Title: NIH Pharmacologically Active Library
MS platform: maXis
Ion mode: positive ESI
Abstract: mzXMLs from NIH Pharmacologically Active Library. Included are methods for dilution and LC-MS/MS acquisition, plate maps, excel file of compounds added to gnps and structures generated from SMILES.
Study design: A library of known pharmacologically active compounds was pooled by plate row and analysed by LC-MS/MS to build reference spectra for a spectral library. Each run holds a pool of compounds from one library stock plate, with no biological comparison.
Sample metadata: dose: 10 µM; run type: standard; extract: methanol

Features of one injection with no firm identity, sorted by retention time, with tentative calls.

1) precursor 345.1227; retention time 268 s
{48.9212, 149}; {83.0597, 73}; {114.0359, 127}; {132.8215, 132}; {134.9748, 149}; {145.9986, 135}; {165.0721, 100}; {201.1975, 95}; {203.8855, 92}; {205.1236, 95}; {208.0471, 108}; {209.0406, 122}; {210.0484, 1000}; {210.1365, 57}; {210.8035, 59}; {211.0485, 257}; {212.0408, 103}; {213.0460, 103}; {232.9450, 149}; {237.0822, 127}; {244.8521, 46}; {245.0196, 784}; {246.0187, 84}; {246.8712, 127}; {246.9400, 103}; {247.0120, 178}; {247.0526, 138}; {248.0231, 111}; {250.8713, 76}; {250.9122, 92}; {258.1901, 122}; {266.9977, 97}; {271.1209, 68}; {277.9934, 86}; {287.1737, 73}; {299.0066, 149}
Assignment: [M+H]+ of C19H21ClN2S; best candidate, uncertain: Clorotepine, CN1CCN(C2Cc3ccccc3Sc3ccc(Cl)cc32)CC1. Confidence 0.58.
Chance of each structure for C19H21ClN2S [M+H]+: Clorotepine, CN1CCN(C2Cc3ccccc3Sc3ccc(Cl)cc32)CC1: 58%; other: 42%
Peaks: 271.1209: C18H20Cl+ (loss of CH2N2S); 245.0196: C14H10ClS+; 209.0406: C14H9S+; 165.0721: C10H13S+; 114.0359: C5H8NS+; 83.0597: C4H7N2+

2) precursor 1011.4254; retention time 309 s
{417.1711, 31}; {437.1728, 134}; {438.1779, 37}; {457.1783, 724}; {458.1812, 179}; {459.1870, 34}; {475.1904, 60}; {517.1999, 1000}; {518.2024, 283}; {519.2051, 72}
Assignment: Best ion formula, uncertain: C52H64F4NaO14+. Another ion of the same compound would help confirm this. Confidence 0.55.

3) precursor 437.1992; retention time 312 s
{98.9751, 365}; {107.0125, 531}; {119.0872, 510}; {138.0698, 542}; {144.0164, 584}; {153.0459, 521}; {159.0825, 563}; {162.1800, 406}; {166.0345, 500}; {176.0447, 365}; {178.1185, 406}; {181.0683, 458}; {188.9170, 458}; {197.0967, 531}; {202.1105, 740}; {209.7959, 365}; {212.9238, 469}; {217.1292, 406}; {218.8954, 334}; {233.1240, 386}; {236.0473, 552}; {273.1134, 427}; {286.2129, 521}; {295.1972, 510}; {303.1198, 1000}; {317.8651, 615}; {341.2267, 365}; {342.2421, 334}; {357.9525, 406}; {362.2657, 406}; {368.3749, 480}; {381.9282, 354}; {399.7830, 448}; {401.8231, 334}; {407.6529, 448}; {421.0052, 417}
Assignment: Best ion formula, uncertain: C24H30NaO6+. Another ion of the same compound would help confirm this.

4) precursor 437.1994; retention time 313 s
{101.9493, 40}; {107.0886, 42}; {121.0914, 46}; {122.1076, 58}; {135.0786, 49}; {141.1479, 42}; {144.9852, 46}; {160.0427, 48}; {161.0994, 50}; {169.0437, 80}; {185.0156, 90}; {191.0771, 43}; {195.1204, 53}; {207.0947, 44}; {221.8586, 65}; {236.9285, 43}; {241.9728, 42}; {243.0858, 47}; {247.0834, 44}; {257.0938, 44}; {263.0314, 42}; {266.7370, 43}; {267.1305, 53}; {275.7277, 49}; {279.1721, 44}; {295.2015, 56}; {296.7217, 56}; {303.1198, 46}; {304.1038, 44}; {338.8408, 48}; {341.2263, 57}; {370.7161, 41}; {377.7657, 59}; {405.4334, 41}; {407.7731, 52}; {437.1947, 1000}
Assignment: Best ion formula, uncertain: C24H31ClN2NaO2+. Another ion of the same compound would help confirm this. Confidence 0.72.
Peaks: 437.1947: precursor; 304.1038: C15H20ClNNaO2+; 303.1198: C15H21ClN2NaO+; 263.0314: C14H9ClN2Na+; 257.0938: C17H14NaO+; 207.0947: C13H16Cl+; 191.0771: C8H12N2NaO2+; 185.0156: C12H6Cl+

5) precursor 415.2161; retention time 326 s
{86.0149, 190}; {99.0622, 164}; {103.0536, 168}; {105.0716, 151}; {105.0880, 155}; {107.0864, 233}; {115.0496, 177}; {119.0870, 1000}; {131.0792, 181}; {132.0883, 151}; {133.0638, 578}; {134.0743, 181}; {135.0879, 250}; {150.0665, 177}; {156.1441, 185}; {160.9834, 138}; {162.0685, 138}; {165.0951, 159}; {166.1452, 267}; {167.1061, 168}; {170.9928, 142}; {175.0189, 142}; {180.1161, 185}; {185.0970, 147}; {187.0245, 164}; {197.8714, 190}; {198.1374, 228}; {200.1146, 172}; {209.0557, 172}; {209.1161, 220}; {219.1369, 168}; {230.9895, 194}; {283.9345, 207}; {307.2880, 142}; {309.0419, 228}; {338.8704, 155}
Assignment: Best ion formula, uncertain: C24H31O6+. A better scan would help confirm this. Confidence 0.80.
Peaks: 219.1369: C14H19O2+; 209.1161: C12H17O3+; 187.0245: C7H7O6+; 185.0970: C13H13O+; 167.1061: C10H15O2+; 133.0638: C9H9O+; 119.0870: C9H11+; 107.0864: C8H11+; 103.0536: C8H7+

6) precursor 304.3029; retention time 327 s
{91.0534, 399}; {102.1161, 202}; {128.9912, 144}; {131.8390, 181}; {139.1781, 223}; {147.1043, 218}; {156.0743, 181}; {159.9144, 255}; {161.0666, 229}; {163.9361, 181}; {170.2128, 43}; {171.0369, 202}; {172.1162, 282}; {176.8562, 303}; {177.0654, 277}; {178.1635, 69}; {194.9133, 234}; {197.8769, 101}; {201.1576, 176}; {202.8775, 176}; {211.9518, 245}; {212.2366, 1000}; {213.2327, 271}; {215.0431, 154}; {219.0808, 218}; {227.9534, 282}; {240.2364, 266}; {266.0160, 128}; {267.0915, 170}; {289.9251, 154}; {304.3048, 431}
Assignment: Best ion formula, uncertain: C21H38N+. A better scan would help confirm this. Much of the strong signal is not assigned to this ion.

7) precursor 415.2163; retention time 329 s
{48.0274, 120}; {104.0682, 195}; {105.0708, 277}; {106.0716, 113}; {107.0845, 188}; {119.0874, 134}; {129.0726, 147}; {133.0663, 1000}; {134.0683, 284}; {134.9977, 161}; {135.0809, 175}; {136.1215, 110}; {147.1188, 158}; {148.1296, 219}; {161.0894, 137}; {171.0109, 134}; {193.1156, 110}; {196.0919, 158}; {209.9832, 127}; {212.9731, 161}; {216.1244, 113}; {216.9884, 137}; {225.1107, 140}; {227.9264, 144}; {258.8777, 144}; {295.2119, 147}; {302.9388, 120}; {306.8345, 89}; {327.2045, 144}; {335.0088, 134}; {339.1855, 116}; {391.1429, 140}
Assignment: Best ion formula, uncertain: C24H31O6+. A better scan would help confirm this. Much of the strong signal is not assigned to this ion.

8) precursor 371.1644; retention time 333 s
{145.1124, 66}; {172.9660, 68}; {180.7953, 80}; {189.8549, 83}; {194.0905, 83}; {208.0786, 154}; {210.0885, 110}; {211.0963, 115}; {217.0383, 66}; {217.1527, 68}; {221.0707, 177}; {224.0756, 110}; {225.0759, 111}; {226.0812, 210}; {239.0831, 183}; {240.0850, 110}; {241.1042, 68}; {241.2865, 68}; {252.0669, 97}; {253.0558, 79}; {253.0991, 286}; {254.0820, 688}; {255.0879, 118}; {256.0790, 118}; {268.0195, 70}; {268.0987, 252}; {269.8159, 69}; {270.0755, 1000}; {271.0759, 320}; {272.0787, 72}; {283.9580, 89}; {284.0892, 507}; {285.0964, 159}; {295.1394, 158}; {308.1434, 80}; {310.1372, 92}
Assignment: Best ion formula, uncertain: C20H23N2O5+. A better scan would help confirm this. Confidence 0.75.
Peaks: 284.0892: C16H14NO4+ (loss of C4H9NO); 270.0755: C15H12NO4+; 254.0820: C15H12NO3+; 253.0991: C15H13N2O2+; 241.1042: C12H17O5+; 240.0850: C11H14NO5+; 225.0759: C11H13O5+; 221.0707: C14H9N2O+; 211.0963: C11H15O4+

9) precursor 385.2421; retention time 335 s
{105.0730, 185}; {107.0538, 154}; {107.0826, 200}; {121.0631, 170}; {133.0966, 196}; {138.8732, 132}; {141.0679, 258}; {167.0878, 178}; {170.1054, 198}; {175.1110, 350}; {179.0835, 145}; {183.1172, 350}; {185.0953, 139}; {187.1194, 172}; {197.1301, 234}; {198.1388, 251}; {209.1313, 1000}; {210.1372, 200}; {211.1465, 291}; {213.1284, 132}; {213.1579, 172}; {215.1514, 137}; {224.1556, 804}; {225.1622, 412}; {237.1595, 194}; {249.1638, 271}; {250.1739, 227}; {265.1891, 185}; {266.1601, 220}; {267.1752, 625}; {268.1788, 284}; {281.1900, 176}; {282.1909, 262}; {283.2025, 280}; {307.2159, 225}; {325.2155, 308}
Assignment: Best ion formula, uncertain: C24H33O4+. A better scan would help confirm this. Confidence 0.85.
Peaks: 325.2155: C22H29O2+ (loss of C2H4O2); 283.2025: C20H27O+; 281.1900: C20H25O+; 267.1752: C19H23O+; 249.1638: C19H21+; 225.1622: C17H21+; 213.1284: C15H17O+; 211.1465: C16H19+; 209.1313: C16H17+; 197.1301: C15H17+; 185.0953: C13H13O+; 183.1172: C14H15+; 179.0835: C14H11+; 175.1110: C12H15O+; 141.0679: C11H9+; 121.0631: C8H9O+

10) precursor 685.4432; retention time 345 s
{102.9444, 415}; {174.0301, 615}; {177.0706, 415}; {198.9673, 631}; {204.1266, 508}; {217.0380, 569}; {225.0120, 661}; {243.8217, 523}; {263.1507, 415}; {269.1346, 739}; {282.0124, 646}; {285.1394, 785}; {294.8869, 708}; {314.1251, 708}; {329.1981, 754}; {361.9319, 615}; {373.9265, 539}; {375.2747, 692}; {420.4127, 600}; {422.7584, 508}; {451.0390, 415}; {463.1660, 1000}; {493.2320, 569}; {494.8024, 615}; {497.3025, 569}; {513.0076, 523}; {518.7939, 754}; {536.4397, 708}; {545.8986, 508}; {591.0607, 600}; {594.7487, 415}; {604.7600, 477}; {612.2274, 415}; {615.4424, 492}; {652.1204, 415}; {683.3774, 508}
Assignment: Best ion formula, uncertain: C42H63NaO4P+. Another ion of the same compound would help confirm this.

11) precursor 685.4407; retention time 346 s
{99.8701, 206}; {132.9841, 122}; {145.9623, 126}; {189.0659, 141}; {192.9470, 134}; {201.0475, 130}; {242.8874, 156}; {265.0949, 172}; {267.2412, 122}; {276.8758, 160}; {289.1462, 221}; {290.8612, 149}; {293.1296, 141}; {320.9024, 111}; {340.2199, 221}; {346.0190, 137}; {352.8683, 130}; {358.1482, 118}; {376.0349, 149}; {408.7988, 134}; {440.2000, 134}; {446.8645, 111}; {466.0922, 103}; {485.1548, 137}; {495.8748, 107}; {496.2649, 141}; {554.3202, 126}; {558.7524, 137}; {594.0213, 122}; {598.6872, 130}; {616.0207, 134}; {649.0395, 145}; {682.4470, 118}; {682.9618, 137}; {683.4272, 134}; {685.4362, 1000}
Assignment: Best ion formula, uncertain: C42H63NaO4P+. Another ion of the same compound would help confirm this.

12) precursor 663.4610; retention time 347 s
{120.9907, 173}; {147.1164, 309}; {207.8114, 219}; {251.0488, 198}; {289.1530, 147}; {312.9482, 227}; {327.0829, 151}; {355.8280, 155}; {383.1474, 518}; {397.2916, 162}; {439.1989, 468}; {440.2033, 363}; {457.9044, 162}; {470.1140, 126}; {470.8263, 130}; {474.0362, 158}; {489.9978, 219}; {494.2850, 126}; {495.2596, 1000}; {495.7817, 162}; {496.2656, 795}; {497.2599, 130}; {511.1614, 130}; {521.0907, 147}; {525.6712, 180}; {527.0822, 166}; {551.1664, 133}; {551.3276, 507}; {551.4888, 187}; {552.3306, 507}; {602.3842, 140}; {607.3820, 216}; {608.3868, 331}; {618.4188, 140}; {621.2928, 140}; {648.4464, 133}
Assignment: Best ion formula, uncertain: C42H64O4P+. A better scan would help confirm this. Much of the strong signal is not assigned to this ion.

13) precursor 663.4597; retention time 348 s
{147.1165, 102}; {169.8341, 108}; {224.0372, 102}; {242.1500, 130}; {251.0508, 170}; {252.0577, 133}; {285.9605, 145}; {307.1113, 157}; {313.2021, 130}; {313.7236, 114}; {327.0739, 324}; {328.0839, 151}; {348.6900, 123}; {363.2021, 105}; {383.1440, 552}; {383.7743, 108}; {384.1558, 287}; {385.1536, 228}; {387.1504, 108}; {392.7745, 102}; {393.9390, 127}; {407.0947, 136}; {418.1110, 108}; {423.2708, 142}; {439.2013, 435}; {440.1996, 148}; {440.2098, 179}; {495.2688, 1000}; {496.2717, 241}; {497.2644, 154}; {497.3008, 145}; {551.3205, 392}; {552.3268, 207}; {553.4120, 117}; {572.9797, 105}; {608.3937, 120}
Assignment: Best ion formula, uncertain: C42H64O4P+. Confidence 0.52.
Chance of each structure for C42H63O4P [M+H]+: Tris(2,4-di-tert-butylphenyl)phosphate, CC(C)(C)c1ccc(OP(=O)(Oc2ccc(C(C)(C)C)cc2C(C)(C)C)Oc2ccc(C(C)(C)C)cc2C(C)(C)C)c(C(C)(C)C)c1: 16%; other: 84%
Peaks: 551.3205: C34H48O4P+; 495.2688: C30H40O4P+; 439.2013: C26H32O4P+; 385.1536: C22H26O4P+; 383.1440: C22H24O4P+; 327.0739: C18H16O4P+; 147.1165: C11H15+

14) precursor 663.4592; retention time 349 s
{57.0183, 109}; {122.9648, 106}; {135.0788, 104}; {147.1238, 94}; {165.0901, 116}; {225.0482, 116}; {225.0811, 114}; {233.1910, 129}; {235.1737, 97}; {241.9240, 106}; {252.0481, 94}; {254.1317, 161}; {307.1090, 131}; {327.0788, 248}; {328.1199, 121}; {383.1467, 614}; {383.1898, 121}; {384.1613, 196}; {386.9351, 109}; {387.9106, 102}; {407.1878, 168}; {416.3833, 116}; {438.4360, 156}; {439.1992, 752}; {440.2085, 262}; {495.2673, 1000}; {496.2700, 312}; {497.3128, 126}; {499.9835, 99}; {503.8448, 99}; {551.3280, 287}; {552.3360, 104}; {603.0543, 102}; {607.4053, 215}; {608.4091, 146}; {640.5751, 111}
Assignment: Best ion formula, uncertain: C42H64O4P+. Confidence 0.54.
Chance of each structure for C42H63O4P [M+H]+: Tris(2,4-di-tert-butylphenyl)phosphate, CC(C)(C)c1ccc(OP(=O)(Oc2ccc(C(C)(C)C)cc2C(C)(C)C)Oc2ccc(C(C)(C)C)cc2C(C)(C)C)c(C(C)(C)C)c1: 16%; other: 84%
Peaks: 551.3280: C34H48O4P+; 497.3128: C31H46O3P+; 495.2673: C30H40O4P+; 439.1992: C26H32O4P+; 233.1910: C16H25O+; 135.0788: C9H11O+

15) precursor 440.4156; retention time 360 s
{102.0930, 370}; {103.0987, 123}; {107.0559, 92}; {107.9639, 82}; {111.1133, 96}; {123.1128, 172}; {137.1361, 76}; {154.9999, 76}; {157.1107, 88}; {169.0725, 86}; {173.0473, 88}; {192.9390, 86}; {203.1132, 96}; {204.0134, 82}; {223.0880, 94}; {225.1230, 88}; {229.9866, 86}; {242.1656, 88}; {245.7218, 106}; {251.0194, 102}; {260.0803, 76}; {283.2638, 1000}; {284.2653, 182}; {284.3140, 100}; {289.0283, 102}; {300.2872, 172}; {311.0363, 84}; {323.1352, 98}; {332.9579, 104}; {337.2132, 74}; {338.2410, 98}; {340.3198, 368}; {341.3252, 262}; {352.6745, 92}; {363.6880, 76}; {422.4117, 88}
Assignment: Likely formula C27H53NO3 ([M+H]+, ion C27H54NO3+). A better scan would help confirm this. Confidence 0.74.
Chance of each structure for C27H53NO3 [M+H]+: CCCCCCCCCCCCCCCC(=O)OCCN1C(C)(C)CC(O)CC1(C)C (in silico): 15%; other: 85%
Peaks: 340.3198: C21H42NO2+; 300.2872: C18H38NO2+; 283.2638: C18H35O2+
